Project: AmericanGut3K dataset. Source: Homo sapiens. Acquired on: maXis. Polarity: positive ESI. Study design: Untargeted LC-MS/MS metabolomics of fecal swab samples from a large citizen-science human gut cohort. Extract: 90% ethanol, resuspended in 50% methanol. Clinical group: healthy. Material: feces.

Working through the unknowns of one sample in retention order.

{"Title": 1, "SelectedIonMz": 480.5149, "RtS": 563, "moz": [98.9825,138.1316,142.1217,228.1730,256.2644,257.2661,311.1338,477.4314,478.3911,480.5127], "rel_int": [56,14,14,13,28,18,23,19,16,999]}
Ion formula probably C32H66NO+. A better scan would help confirm this.

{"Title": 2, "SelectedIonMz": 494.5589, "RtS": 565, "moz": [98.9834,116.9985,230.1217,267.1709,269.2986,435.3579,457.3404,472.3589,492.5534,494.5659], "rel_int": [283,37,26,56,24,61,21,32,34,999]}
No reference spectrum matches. Formula: undetermined.

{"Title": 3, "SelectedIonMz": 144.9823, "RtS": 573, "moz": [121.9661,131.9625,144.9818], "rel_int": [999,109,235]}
Likely inorganic or metal-containing ion. Estimated probability 0.80.

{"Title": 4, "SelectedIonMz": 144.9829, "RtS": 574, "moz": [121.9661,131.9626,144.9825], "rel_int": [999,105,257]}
Likely inorganic or metal-containing ion. Estimated probability 0.80.

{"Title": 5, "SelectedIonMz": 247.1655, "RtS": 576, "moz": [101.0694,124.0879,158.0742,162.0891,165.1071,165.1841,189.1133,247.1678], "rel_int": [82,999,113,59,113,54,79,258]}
Ion formula probably C12H19N6+. A better scan would help confirm this. Estimated probability 0.88.
Annotated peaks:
  124.0879 = C6H10N3+
  189.1133 = C10H13N4+ (C2H6N2 lost)
  247.1678 = C12H19N6+ (precursor)

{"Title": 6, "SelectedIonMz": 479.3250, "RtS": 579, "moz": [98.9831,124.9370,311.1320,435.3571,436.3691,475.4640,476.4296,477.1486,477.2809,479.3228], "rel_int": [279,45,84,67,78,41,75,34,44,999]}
Ion formula probably C28H44N2NaO3+. Another ion of the same compound would help confirm this.

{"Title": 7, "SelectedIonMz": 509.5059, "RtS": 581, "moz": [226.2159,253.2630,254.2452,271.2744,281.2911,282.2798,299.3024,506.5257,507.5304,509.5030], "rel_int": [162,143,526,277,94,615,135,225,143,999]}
Ion formula probably C32H65N2O2+. A better scan would help confirm this.

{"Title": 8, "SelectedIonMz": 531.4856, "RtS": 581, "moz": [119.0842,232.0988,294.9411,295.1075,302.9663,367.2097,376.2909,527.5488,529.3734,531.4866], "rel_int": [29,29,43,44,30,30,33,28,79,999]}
Ion formula probably C32H64N2NaO2+. Another ion of the same compound would help confirm this.

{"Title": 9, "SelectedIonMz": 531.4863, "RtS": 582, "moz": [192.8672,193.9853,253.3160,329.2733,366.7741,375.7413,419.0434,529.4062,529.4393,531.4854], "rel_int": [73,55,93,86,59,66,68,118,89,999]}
Ion formula probably C32H64N2NaO2+. Another ion of the same compound would help confirm this.

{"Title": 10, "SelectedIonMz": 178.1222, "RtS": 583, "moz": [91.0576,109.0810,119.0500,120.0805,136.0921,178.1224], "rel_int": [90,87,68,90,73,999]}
C11H16NO+; most likely C11H15NO as [M+H]+. No structure assigned.

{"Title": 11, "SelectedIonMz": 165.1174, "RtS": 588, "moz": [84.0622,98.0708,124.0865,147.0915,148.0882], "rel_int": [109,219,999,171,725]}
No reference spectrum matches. Formula: undetermined.

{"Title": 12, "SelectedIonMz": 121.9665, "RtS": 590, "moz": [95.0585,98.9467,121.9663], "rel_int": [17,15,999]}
Likely inorganic or metal-containing ion. A better scan would help confirm this. Estimated probability 0.68.

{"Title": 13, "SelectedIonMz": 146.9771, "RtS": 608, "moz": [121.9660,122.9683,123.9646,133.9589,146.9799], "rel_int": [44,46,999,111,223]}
Likely inorganic or metal-containing ion. Estimated probability 0.80.

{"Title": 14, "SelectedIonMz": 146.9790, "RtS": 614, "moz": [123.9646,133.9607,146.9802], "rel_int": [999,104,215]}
Likely inorganic or metal-containing ion. Estimated probability 0.80.

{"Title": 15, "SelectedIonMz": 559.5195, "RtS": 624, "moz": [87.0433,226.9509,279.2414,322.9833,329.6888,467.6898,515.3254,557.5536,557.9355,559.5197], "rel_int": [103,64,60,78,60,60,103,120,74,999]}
Ion formula probably C34H68N2NaO2+. Another ion of the same compound would help confirm this.
